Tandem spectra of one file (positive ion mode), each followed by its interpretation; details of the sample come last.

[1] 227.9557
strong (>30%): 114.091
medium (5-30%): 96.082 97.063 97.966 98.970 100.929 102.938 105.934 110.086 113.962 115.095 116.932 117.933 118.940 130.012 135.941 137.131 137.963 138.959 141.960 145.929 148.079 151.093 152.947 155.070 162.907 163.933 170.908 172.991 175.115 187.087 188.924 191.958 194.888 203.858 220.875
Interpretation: Likely inorganic or metal-containing ion. Estimated probability 0.65. It comes off at 1.5 min.

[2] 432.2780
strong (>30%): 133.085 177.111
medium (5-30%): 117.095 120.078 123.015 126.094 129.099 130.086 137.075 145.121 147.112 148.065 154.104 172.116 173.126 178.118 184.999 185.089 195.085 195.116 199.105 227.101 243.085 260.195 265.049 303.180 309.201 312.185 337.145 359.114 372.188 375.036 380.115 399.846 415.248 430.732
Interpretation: Best ion formula, uncertain: C18H42NO10+. It comes off at 2.5 min.

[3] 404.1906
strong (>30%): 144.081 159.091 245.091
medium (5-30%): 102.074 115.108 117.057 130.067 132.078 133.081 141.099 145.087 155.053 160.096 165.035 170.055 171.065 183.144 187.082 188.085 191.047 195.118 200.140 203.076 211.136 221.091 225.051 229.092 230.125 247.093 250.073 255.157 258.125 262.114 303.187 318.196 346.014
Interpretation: Best ion formula, uncertain: C19H26N5O5+. Estimated probability 0.67. It comes off at 2.2 min.
Structure candidates for C19H25N5O5 [M+H]+, most likely first: 6% CC(NC(=O)C(N)Cc1c[nH]c2ccccc12)C(=O)NC(C)C(=O)NCC(=O)O (in silico); 4% CC(NC(=O)C(N)Cc1c[nH]c2ccccc12)C(=O)NC(CCC(N)=O)C(=O)O; 90% none of these
Peak formulas, by exact mass: 117.057 C8H7N+•; 144.081 C10H10N+; 145.087 C10H11N+•; 159.091 C10H11N2+; 170.055 C6H8N3O3+; 187.082 C6H11N4O3+; 203.076 C6H11N4O4+; 221.091 C11H13N2O3+ loss of C8H13N3O2; 225.051 C12H7N3O2+•; 229.092 C8H13N4O4+ loss of C11H13NO; 245.091 C13H13N2O3+ loss of C6H13N3O2; 255.157 C14H23O4+ loss of C5H3N5O; 258.125 C16H18O3+•; 262.114 C8H16N5O5+ loss of C11H10

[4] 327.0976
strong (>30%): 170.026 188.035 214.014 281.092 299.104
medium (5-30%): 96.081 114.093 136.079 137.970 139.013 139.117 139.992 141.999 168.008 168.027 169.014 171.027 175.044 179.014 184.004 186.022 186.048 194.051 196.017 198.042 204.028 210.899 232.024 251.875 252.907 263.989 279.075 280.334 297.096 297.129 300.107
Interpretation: Mass differences fit CH2O2 to 281.092. Low-mass fragments fit 139.013 C5H3N2O3+, 96.081 C6H10N+. No formula scored well. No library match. It comes off at 0.9 min.

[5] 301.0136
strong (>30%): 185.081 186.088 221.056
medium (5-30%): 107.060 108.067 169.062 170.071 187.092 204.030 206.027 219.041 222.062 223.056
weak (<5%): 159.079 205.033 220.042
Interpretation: Mass differences fit SO3 to 221.056. Low-mass fragments fit 107.060 C6H7N2+. No formula scored well. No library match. It comes off at 0.6 min.

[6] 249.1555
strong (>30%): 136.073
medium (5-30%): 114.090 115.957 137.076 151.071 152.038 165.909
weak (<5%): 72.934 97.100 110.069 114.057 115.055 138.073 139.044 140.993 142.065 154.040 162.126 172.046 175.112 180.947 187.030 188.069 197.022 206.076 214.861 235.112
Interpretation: Best ion formula, uncertain: C12H22N2NaO2+. Another ion of the same compound would help confirm this. Estimated probability 0.87. It comes off at 0.9 min.
Peak formulas, by exact mass: 114.090 C6H12NO+ loss of C6H10NNaO; 136.073 C6H11NNaO+ loss of C6H11NO; 151.071 C7H12NaO2+ loss of C5H10N2

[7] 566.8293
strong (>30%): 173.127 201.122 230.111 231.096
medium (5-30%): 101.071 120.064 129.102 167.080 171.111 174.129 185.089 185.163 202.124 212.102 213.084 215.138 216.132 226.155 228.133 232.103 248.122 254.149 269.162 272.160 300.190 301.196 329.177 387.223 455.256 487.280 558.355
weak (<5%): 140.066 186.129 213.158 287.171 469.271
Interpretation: Low-mass fragments fit 129.102 C6H13N2O+, 120.064 C4H10NO3+, 101.071 C4H9N2O+. No formula scored well. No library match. It comes off at 2.5 min.

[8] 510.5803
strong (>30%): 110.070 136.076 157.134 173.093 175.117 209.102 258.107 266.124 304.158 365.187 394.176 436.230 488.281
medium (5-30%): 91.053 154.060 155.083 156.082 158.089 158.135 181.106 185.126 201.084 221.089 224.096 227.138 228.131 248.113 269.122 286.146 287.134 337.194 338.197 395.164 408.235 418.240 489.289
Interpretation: Low-mass fragments fit 154.060 C6H8N3O2+, 136.076 C8H10NO+, 110.070 C5H8N3+. Possible markers: 136.076 (tyrosine immonium), 110.070 (histidine immonium). No formula scored well. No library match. It comes off at 2.4 min.

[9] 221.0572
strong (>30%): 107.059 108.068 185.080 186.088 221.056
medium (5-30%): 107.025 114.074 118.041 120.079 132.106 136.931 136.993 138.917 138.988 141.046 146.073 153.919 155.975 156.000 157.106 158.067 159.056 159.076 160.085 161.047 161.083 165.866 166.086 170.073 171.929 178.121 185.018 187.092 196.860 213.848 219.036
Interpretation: The ion is C10H10ClN4+. A better scan would help confirm this. It comes off at 0.6 min.

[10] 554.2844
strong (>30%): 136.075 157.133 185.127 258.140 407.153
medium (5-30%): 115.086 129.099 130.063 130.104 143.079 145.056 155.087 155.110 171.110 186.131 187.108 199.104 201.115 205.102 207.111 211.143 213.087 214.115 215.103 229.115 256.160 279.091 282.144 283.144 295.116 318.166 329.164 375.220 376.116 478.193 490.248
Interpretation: Low-mass fragments fit 157.133 C8H17N2O+, 136.075 C8H10NO+, 115.086 C5H11N2O+. Possible markers: 136.075 (tyrosine immonium). No formula scored well. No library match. It comes off at 2.5 min.

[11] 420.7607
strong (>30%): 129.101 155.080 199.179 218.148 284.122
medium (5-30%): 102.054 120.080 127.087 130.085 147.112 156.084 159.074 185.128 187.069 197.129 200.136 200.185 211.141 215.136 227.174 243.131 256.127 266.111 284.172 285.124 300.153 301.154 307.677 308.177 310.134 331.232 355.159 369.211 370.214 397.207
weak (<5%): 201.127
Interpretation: Low-mass fragments fit 147.112 C6H15N2O2+, 120.080 C8H10N+, 102.054 C4H8NO2+. No formula scored well. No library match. It comes off at 2.6 min.

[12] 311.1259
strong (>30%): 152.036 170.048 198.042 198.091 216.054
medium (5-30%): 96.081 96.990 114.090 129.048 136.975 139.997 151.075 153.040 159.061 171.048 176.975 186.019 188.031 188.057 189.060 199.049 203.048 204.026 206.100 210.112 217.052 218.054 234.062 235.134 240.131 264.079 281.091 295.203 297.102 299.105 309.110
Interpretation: Low-mass fragments fit 151.075 C9H11O2+, 96.081 C6H10N+. No formula scored well. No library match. It comes off at 0.9 min.

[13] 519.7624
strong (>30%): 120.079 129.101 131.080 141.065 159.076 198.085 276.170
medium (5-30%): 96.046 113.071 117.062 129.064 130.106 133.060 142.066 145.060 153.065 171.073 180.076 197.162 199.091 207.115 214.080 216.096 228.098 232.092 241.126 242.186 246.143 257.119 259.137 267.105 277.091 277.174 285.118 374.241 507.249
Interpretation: Low-mass fragments fit 159.076 C6H11N2O3+, 145.060 C5H9N2O3+, 141.065 C6H9N2O2+, 131.080 C5H11N2O2+, 120.079 C8H10N+, 113.071 C5H9N2O+. Possible markers: 120.079 (phenylalanine immonium). No formula scored well. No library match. It comes off at 2.5 min.

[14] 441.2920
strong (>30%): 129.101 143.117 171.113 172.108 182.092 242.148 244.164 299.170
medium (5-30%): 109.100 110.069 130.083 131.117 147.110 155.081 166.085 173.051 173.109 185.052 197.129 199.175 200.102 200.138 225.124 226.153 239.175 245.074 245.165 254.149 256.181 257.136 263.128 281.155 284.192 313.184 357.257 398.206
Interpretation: Low-mass fragments fit 155.081 C7H11N2O2+, 143.117 C7H15N2O+, 109.100 C8H13+. No formula scored well. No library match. It comes off at 2.7 min.

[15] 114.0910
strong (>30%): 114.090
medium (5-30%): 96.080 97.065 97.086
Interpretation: C6H12NO+; most likely C6H11NO as [M+H]+. No structure assigned. Estimated probability 0.84. It comes off at 0.9 min.
Peak formulas, by exact mass: 96.080 C6H10N+ loss of H2O; 97.065 C6H9O+ loss of NH3; 114.090 precursor

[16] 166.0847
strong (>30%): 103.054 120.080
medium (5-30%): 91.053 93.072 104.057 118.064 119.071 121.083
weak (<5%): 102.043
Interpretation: Best ion formula, uncertain: C9H12NO2+. A better scan would help confirm this. Estimated probability 0.87. It comes off at 0.6 min.
Peak formulas, by exact mass: 91.053 C7H7+ loss of C2H5NO2; 103.054 C8H7+ loss of CH5NO2; 118.064 C8H8N+ loss of CH4O2; 120.080 C8H10N+ loss of CH2O2

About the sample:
Species: Homo sapiens
Mass spectrometer: maXis
Study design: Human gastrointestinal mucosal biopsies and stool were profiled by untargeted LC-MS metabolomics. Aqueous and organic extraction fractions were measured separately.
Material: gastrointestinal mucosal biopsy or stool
Method: organic extract, maXis
Study: Human dataset
Accession: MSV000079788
